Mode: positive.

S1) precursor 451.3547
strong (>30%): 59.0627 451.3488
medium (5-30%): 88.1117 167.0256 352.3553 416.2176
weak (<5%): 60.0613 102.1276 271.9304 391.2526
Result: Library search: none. Formula: undetermined. Low-mass fragments fit 102.1276 C6H16N+, 88.1117 C5H14N+. Eluted at 397 s.

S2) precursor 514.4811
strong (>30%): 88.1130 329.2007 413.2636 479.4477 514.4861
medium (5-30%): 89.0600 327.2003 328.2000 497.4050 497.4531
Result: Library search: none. Formula: undetermined. Neutral losses: NH3 to 497.4531, H2O + NH3 to 479.4477. Low-mass fragments fit 89.0600 C4H9O2+, 88.1130 C5H14N+. Eluted at 400 s.

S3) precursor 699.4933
strong (>30%): 699.4930 [C37H73NaO8P+ precursor]
medium (5-30%): 579.5359 [C35H72NaO4+] 601.5165 [C37H70NaO4+ (H3PO4 lost)]
weak (<5%): 429.2278 447.2480
Result: Ion C37H73NaO8P+, likely [M+Na]+ of C37H73O8P; structure open. Likely class: Glycerophospholipids. Eluted at 407 s.

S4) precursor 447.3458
strong (>30%): 149.0244 [C8H5O3+] 447.3403
medium (5-30%): 99.1133 167.0365 289.1738 307.1827 309.0036 350.3332 387.0519 412.2970
Result: Ion C28H47O4+, likely [M+H]+ of C28H46O4; structure open. Likely class: Benzene and substituted derivatives. Eluted at 413 s.
Chance of each structure for C28H46O4 [M+H]+: 9% bis(2-propylheptyl) benzene-1,2-dicarboxylate, CCCCCC(CCC)COC(=O)c1ccccc1C(=O)OCC(CCC)CCCCC; 5% Didecyl phthalate, CCCCCCCCCCOC(=O)c1ccccc1C(=O)OCCCCCCCCCC; 86% something else

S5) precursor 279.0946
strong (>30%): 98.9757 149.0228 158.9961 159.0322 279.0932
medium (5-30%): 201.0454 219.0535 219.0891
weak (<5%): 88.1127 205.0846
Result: Reads as metal adduct ion. Eluted at 415 s.

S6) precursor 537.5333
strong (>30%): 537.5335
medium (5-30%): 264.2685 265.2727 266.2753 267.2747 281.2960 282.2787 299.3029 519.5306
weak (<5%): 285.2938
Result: Ion formula probably C34H69N2O2+. Eluted at 427 s.

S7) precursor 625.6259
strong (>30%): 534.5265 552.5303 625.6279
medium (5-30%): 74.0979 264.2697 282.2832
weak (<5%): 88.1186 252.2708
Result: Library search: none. Tentative formulas, best first: C39H81N2O3+ (score 0.11, explains 57%). Low-mass fragments fit 74.0979 C4H12N+. Eluted at 428 s.

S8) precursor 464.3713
strong (>30%): 74.0978 [C4H12N+] 464.3720 [C28H50NO4+ precursor]
medium (5-30%): 88.1130 [C5H14N+] 149.0191 171.1358 343.0120 429.0909 431.0953 447.1040 447.1324
Result: Ion formula probably C28H50NO4+. A better scan would help confirm this. Eluted at 448 s.

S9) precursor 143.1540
strong (>30%): 143.1547 [C8H19N2+ precursor]
medium (5-30%): 59.0631 84.0826 [C5H10N+ (C3H9N lost)] 101.1083 [C5H13N2+ (C3H6 lost)]
weak (<5%): 58.0656 [C3H8N+ (C5H11N lost)] 71.0631 82.9998 83.0466 101.0713 125.1104
Result: Ion C8H19N2+, likely [M+H]+ of C8H18N2; structure open. Eluted at 450 s.
Chance of each structure for C8H18N2 [M+H]+: 6% N,N'-di(propan-2-yl)ethene-1,2-diamine, CC(C)NC=CNC(C)C; 6% N,N'-di(propan-2-yl)ethanimidamide, CC(=NC(C)C)NC(C)C; 88% something else

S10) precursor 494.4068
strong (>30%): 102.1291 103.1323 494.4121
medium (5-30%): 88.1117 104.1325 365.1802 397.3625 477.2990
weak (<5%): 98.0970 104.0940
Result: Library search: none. Formula: undetermined. Low-mass fragments fit 102.1291 C6H16N+, 88.1117 C5H14N+. Eluted at 451 s.

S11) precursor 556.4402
strong (>30%): 556.4382 [C28H62NO9+ precursor]
medium (5-30%): 89.0588 [C4H9O2+] 133.0856 [C6H13O3+] 371.2270 [C16H35O9+] 539.4146 [C28H59O9+ (NH3 lost)]
weak (<5%): 177.1119 [C8H17O4+] 221.1305 [C17H17+] 239.1505 [C10H23O6+] 265.1650 [C12H25O6+] 436.1081
Result: [M+NH4]+ of C28H58O9; a weak lead is Octaethylene glycol monododecyl ether, CCCCCCCCCCCCOCCOCCOCCOCCOCCOCCOCCOCCO or something close to it. Eluted at 460 s.
Chance of each structure for C28H58O9 [M+NH4]+: 70% Octaethylene glycol monododecyl ether, CCCCCCCCCCCCOCCOCCOCCOCCOCCOCCOCCOCCO; 30% something else

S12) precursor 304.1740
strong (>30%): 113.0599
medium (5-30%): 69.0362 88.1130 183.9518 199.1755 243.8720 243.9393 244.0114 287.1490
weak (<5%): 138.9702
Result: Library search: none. Tentative formulas, best first: C14H26NO6+ (score 0.38, explains 35%). Neutral losses: NH3 to 287.1490. Low-mass fragments fit 88.1130 C5H14N+. Eluted at 463 s.

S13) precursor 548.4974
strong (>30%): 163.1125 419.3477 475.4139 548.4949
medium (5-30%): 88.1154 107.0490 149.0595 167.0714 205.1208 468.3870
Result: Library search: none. Tentative formulas, best first: C35H66NO3+ (score 0.47, explains 67%). Eluted at 476 s.

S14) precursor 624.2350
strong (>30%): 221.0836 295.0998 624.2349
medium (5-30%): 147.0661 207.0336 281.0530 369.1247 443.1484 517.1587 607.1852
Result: Reads as siloxane background ion. Eluted at 492 s.

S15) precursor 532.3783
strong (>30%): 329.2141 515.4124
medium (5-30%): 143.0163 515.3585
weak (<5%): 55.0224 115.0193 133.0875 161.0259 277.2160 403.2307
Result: Ion formula probably C28H54NO8+. Some main peaks are unassigned, so the spectrum may be mixed. Eluted at 499 s.

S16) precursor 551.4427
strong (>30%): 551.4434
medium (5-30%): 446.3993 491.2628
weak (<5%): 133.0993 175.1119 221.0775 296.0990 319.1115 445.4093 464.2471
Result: The ion is C35H60NaO3+. This ion alone may not settle the call. Eluted at 503 s.

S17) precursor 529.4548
strong (>30%): 529.4595 [C35H61O3+ precursor]
medium (5-30%): 139.1233 147.0439 [C9H7O2+] 165.0555 [C9H9O3+] 203.1073 [C13H15O2+] 221.1174 [C13H17O3+] 259.1673 [C17H23O2+]
weak (<5%): 469.1819 469.2059 473.4060
Result: [M+H]+ of C35H60O3; a weak lead is CCCCCCCCCCCCCCCCCCOC(=O)C=Cc1cc(C(C)(C)C)c(O)c(C(C)(C)C)c1 or something close to it. A better scan would help confirm this. Eluted at 504 s.
Chance of each structure for C35H60O3 [M+H]+: 51% CCCCCCCCCCCCCCCCCCOC(=O)C=Cc1cc(C(C)(C)C)c(O)c(C(C)(C)C)c1; 49% something else

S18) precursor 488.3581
strong (>30%): 471.3317 [C26H47O7+ (NH3 lost)] 488.3585 [C26H50NO7+ precursor]
medium (5-30%): 209.1196 233.1927 [C16H25O+] 315.1798 [C16H27O6+] 359.2054 [C18H31O7+] 359.2244 427.3068 [C24H43O6+ (C2H7NO lost)]
weak (<5%): 89.0626 277.2237
Result: [M+NH4]+ of C26H46O7; a weak lead is CC(C)(C)CC(C)(C)c1ccc(OCCOCCOCCOCCOCCOCCO)cc1 or something close to it. Eluted at 516 s.
Chance of each structure for C26H46O7 [M+NH4]+: 44% CC(C)(C)CC(C)(C)c1ccc(OCCOCCOCCOCCOCCOCCO)cc1; 56% something else

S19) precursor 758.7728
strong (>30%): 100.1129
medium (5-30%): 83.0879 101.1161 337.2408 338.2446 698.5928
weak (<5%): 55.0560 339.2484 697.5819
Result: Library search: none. Tentative formulas, best first: C51H100NO2+ (score 0.52, explains 54%). Low-mass fragments fit 100.1129 C6H14N+. Eluted at 554 s.

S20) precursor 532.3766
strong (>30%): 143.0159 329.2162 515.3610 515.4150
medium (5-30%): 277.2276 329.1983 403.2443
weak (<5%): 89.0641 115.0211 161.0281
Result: Ion formula probably C28H54NO8+. Eluted at 587 s.

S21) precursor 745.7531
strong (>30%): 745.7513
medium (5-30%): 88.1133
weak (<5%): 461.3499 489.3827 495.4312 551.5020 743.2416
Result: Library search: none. Tentative formulas, best first: C49H97N2O2+ (score 0.14, explains 39%). Low-mass fragments fit 88.1133 C5H14N+. Eluted at 588 s.

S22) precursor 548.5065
strong (>30%): 149.0595 [C9H9O2+] 419.3519 [C27H47O3+] 475.4150 [C31H55O3+ (C4H11N lost)] 548.5024 [C35H66NO3+ precursor]
medium (5-30%): 88.1140 102.1285 107.0494 [C7H7O+] 167.0701 [C9H11O3+] 531.3528 531.4766 [C35H63O3+ (NH3 lost)]
Result: Likely Irganox 1076, CCCCCCCCCCCCCCCCCCOC(=O)CCc1cc(C(C)(C)C)c(O)c(C(C)(C)C)c1 or a close isomer (C35H62O3, [M+NH4]+). Likely class: Fatty Acyls. Eluted at 591 s.
Chance of each structure for C35H62O3 [M+NH4]+: 41% Irganox 1076, CCCCCCCCCCCCCCCCCCOC(=O)CCc1cc(C(C)(C)C)c(O)c(C(C)(C)C)c1; 59% something else

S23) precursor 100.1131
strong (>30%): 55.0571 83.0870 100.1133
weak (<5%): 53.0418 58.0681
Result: The ion is C6H14N+. Eluted at 664 s.

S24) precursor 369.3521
strong (>30%): 369.3513 [C27H45+ precursor]
medium (5-30%): 147.1159 [C11H15+] 161.1323 [C12H17+]
weak (<5%): 88.1136 121.1016 [C9H13+] 133.0996 [C10H13+] 135.1162 [C10H15+] 149.1322 [C11H17+] 175.1484 [C13H19+] 243.2109 [C18H27+]
Result: Ion formula probably C27H45+. Eluted at 694 s.

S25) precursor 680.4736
strong (>30%): 607.3904 [C38H56O4P+ (C4H11N lost)] 663.4525 [C42H64O4P+ (NH3 lost)] 680.4724
medium (5-30%): 439.2010 [C26H32O4P+] 495.2646 [C30H40O4P+] 551.3254 [C34H48O4P+]
Result: [M+NH4]+ of C42H63O4P, probably Tris(2,4-di-tert-butylphenyl)phosphate, CC(C)(C)c1ccc(OP(=O)(Oc2ccc(C(C)(C)C)cc2C(C)(C)C)Oc2ccc(C(C)(C)C)cc2C(C)(C)C)c(C(C)(C)C)c1. Likely class: Organic phosphoric acids and derivatives. Eluted at 696 s.
Chance of each structure for C42H63O4P [M+NH4]+: 73% Tris(2,4-di-tert-butylphenyl)phosphate, CC(C)(C)c1ccc(OP(=O)(Oc2ccc(C(C)(C)C)cc2C(C)(C)C)Oc2ccc(C(C)(C)C)cc2C(C)(C)C)c(C(C)(C)C)c1; 4% tris(3,5-ditert-butylphenyl) phosphate, CC(C)(C)c1cc(OP(=O)(Oc2cc(C(C)(C)C)cc(C(C)(C)C)c2)Oc2cc(C(C)(C)C)cc(C(C)(C)C)c2)cc(C(C)(C)C)c1; 23% something else

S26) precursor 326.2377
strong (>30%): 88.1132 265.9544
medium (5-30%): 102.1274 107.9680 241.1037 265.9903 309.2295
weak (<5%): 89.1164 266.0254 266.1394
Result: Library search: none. Formula: undetermined. Low-mass fragments fit 102.1274 C6H16N+, 88.1132 C5H14N+. Eluted at 705 s.

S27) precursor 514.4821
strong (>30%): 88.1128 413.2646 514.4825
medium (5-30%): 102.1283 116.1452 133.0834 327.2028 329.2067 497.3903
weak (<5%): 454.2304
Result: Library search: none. Formula: undetermined. Low-mass fragments fit 116.1452 C7H18N+, 102.1283 C6H16N+, 88.1128 C5H14N+. Eluted at 719 s.

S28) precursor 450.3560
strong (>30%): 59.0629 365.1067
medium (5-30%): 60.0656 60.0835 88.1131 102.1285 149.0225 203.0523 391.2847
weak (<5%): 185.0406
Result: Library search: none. Formula: undetermined. Low-mass fragments fit 102.1285 C6H16N+, 88.1131 C5H14N+. Eluted at 778 s.

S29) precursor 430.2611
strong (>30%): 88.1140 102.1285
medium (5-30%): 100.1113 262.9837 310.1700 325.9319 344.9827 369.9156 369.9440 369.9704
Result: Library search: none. Formula: undetermined. Low-mass fragments fit 102.1285 C6H16N+, 100.1113 C6H14N+. Eluted at 820 s.

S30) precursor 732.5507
strong (>30%): 732.5444 [C36H78NO13+ precursor]
medium (5-30%): 547.3295 [C24H51O13+]
weak (<5%): 88.1134 89.0630 133.0873 [C6H13O3+] 177.1111 [C8H17O4+] 221.1370 [C10H21O5+] 503.3013 [C22H47O12+] 715.5240 [C36H75O13+ (NH3 lost)]
Result: Ion C36H78NO13+, likely [M+NH4]+ of C36H74O13; structure open. Eluted at 831 s.
Chance of each structure for C36H74O13 [M+NH4]+: 23% CCCCCCCCCCCCOCCOCCOCCOCCOCCOCCOCCOCCOCCOCCOCCOCCO; 4% CCCCCCCCCCC(C)OCCOCCOCCOCCOCCOCCOCCOCCOCCOCCOCCOCCO (in silico); 73% something else

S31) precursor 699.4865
strong (>30%): 699.4940 [C37H73NaO8P+ precursor]
medium (5-30%): 579.5347 [C35H72NaO4+] 601.5168 [C37H70NaO4+ (H3PO4 lost)]
weak (<5%): 120.9650 309.1277 429.2371
Result: Ion C37H73NaO8P+, likely [M+Na]+ of C37H73O8P; structure open. Eluted at 835 s.

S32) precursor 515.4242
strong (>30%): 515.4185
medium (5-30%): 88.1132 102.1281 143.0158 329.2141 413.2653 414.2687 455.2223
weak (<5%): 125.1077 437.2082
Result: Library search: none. Formula: undetermined. Low-mass fragments fit 102.1281 C6H16N+, 88.1132 C5H14N+. Eluted at 838 s.

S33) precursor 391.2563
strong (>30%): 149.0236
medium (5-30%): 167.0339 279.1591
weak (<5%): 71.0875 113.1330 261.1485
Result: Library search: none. Tentative formulas, best first: C22H35N2O4+ (score 0.11, explains 87%). Eluted at 863 s.

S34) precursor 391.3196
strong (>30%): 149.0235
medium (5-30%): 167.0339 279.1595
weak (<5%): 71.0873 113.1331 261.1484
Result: Ion C25H43O3+, likely [M+H]+ of C25H42O3; structure open. Eluted at 878 s.

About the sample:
Source: Rattus norvegicus
Study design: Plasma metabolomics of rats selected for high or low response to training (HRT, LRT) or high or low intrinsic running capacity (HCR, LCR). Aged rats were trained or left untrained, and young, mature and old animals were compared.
Material: lipid standards
Method: RP LC-QTOF
Dataset: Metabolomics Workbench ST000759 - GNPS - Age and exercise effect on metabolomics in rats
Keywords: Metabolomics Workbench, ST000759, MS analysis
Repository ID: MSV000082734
